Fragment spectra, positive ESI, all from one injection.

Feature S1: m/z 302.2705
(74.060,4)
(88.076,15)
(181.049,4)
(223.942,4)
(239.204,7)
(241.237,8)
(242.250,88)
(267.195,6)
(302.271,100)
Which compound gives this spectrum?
Precursor loses C2H4O2 to 242.250. Candidate ion formulas, none certain: C17H36NO3+ 0.56. If right, neutral C17H35NO3, [M+H]+. Assuming C17H36NO3+: peaks explained: 242.250 C15H32NO+, 88.076 C4H10NO+, 74.060 C3H8NO+. Retention time: 844 s.

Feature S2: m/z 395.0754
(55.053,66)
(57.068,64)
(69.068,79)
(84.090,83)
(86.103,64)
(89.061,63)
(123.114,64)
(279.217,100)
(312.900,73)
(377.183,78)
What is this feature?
Tentative composition C19H16NaO8+. Some main peaks are unassigned, so the spectrum may be mixed. Retention time: 846 s.

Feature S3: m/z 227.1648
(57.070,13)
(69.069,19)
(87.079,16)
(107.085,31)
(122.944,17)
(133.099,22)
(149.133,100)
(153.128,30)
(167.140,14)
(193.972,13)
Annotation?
Tentatively Methyl dihydrojasmonate, CCCCCC1C(=O)CCC1CC(=O)OC (C13H22O3, [M+H]+). Retention time: 844 s.
Ranked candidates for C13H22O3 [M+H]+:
- Methyl dihydrojasmonate, CCCCCC1C(=O)CCC1CC(=O)OC 0.56
- other 0.44
Assigned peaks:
- 57.070 = C4H9+
- 69.069 = C5H9+
- 107.085 = C8H11+
- 149.133 = C11H17+ loss of C2H6O3
- 153.128 = C10H17O+ loss of C3H6O2

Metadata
Species: Mus musculus
Instrument: 6545 Q-TOF LC/MS
Study design: Bronchoalveolar lavage fluid from mice with or without induced acute respiratory distress syndrome (ARDS) was profiled by untargeted LC-MS/MS. ARDS mice received sham, LPS, or engineered extracellular vesicles (IL4 or IL10) treatments, compared with healthy controls.
Extract: chloroform-methanol-water (1:3:1)
Material: bronchoalveolar lavage fluid
Health: ARDS
Latitude and longitude as deposited: 40.00 N, 83.02 W
Treatment: ARDS, engineered EVs (IL10)
Title: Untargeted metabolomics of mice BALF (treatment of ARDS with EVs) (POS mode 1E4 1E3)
